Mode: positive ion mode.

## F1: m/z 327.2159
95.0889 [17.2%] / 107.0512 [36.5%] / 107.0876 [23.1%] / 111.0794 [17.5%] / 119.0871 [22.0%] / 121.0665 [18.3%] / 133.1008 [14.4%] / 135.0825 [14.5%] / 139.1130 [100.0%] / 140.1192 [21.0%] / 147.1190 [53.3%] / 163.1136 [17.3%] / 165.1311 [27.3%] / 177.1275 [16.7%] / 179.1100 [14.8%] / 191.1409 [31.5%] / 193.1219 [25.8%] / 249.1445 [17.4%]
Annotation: Ion formula probably C18H31O5+. This scan alone may not settle the call. Eluted at 5.4 min.

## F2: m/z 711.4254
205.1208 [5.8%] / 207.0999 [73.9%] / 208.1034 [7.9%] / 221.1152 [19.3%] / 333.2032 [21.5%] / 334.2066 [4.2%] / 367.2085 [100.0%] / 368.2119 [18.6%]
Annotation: Ion formula probably C36H64NaO12+. (p = 0.63). Eluted at 5.3 min.
Peak formulas, by exact mass: 367.2085 C27H27O+; 333.2032 C18H30NaO4+; 221.1152 C11H18NaO3+; 207.0999 C10H16NaO3+; 205.1208 C11H18NaO2+

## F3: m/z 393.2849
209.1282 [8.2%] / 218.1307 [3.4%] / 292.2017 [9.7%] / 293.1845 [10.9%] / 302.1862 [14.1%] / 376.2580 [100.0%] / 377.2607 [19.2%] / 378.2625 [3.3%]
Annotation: Ion formula C21H37N4O3+; adduct and structure open. Another ion of the same compound would help confirm this. Eluted at 5.2 min.

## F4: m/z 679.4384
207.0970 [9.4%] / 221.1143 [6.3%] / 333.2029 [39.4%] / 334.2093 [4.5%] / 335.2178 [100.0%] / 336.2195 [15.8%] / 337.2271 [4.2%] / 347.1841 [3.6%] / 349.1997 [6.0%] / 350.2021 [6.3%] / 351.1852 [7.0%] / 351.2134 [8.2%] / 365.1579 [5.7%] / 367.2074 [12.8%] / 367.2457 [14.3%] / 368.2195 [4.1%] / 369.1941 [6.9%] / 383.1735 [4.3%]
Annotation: Ion formula probably C36H64NaO10+. This scan alone may not settle the call. Eluted at 5.3 min.

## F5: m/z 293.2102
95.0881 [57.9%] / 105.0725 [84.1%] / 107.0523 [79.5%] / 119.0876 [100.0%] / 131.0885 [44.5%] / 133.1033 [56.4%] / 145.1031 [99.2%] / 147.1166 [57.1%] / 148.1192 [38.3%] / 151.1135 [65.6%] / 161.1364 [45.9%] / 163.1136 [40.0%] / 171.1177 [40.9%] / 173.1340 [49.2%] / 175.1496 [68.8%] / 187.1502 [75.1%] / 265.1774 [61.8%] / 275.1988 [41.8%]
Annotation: Ion formula C18H29O3+; adduct and structure open. Some main peaks are unassigned, so the spectrum may be mixed. Eluted at 5.2 min.

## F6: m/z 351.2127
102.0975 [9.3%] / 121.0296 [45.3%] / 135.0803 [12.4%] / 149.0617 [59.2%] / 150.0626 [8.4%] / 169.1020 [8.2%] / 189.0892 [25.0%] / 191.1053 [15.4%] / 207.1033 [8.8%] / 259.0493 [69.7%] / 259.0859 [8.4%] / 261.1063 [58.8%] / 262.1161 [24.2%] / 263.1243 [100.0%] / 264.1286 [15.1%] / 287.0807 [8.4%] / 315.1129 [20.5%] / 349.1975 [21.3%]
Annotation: Ion formula probably C18H32NaO5+. This scan alone may not settle the call. Eluted at 5.4 min.

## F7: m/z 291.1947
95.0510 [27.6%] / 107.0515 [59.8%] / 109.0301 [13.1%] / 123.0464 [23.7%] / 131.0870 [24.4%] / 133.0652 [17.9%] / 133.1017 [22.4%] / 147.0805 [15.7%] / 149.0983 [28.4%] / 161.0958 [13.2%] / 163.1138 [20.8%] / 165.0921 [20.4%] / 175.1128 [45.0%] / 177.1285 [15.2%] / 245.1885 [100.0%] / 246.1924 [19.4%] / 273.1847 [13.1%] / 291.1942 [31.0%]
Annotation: Ion formula C18H27O3+; adduct and structure open. This scan alone may not settle the call. Eluted at 5.5 min.

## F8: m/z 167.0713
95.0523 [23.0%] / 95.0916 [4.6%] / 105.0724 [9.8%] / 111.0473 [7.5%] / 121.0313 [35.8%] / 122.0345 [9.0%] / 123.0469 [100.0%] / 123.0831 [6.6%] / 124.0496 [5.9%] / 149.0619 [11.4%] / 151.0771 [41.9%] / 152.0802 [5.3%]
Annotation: Precursor loses H2O to 149.0619, C2H6O to 121.0313. Low-mass fragments fit 151.0771 C9H11O2+. Eluted at 5.4 min.

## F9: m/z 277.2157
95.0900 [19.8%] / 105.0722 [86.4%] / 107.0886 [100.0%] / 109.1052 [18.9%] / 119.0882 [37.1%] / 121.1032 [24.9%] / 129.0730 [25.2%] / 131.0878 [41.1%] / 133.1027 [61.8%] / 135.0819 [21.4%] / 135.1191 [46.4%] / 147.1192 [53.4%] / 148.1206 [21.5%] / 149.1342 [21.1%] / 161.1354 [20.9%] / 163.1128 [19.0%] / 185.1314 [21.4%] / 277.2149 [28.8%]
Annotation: Ion formula C18H29O2+; adduct and structure open. This scan alone may not settle the call. Some main peaks are unassigned, so the spectrum may be mixed. Eluted at 5.3 min.

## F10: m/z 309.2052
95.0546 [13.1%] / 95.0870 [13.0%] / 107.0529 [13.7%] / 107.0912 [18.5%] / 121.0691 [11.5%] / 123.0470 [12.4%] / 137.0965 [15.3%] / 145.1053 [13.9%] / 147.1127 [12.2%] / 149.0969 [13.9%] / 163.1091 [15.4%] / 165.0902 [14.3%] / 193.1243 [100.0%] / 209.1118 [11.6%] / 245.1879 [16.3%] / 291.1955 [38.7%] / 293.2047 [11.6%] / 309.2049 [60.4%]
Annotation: Tentative formulas, best first: C18H29O4+, score 0.86. If C18H29O4+: main product ions: 291.1955 C18H27O3+, 193.1243 C12H17O2+, 149.0969 C10H13O+, 137.0965 C9H13O+, 95.0870 C7H11+. Precursor loses H2O to 291.1955. Eluted at 5.3 min.

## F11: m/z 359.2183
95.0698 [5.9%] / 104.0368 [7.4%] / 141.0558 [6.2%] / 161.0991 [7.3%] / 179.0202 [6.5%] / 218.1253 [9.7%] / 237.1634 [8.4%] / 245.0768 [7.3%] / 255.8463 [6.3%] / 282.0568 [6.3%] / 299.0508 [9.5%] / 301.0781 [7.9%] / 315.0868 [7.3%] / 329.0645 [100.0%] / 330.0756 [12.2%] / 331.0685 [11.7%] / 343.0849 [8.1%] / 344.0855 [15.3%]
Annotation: Ion formula probably C20H32NaO4+. This scan alone may not settle the call. Some main peaks are unassigned, so the spectrum may be mixed. Eluted at 5.6 min.

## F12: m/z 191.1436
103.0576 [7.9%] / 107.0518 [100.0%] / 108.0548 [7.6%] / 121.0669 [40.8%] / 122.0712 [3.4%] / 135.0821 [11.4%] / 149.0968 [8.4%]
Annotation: Precursor loses C4H8 to 135.0821. Low-mass fragments fit 135.0821 C9H11O+. Eluted at 5.2 min.

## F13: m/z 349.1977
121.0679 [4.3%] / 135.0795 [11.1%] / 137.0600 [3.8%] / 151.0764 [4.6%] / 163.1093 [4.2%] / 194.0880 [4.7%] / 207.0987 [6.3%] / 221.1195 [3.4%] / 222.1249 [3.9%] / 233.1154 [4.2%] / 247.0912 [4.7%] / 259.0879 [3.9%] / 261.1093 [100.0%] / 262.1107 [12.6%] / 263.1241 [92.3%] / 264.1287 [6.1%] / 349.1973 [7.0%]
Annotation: Ion formula probably C18H30NaO5+. Another ion of the same compound would help confirm this. (p = 0.79). Eluted at 5.3 min.
Peak formulas, by exact mass: 349.1973 precursor; 261.1093 C13H18NaO4+ loss of C5H12O; 233.1154 C12H18NaO3+; 163.1093 C9H16NaO+; 151.0764 C9H11O2+; 135.0795 C7H12NaO+

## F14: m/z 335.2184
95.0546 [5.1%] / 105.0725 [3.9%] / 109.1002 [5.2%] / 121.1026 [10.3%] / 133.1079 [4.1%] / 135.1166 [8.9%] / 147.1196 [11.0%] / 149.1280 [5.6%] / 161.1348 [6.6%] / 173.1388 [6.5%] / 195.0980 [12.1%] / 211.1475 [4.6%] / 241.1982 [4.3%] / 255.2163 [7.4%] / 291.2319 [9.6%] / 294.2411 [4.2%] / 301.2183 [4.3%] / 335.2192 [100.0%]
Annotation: Ion formula probably C18H32NaO4+. This scan alone may not settle the call. Eluted at 5.5 min.

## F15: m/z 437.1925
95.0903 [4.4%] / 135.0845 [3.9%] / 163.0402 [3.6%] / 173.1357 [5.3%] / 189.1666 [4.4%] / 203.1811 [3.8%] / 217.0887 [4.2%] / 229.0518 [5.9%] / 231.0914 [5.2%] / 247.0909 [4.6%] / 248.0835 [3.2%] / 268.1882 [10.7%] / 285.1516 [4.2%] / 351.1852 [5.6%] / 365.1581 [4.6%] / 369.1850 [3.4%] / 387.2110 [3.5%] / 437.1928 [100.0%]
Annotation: Ion formula probably C24H30NaO6+. Another ion of the same compound would help confirm this. Eluted at 5.4 min.

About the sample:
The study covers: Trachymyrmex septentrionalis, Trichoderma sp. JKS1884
Acquired on: maXis
Study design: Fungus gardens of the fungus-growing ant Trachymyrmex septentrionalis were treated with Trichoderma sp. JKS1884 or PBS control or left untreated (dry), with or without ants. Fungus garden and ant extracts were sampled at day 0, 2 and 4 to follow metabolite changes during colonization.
Sample metadata: extract: dichloromethane:methanol 2:1; material: fungus garden; treatment: untreated (dry); time: day 0
Data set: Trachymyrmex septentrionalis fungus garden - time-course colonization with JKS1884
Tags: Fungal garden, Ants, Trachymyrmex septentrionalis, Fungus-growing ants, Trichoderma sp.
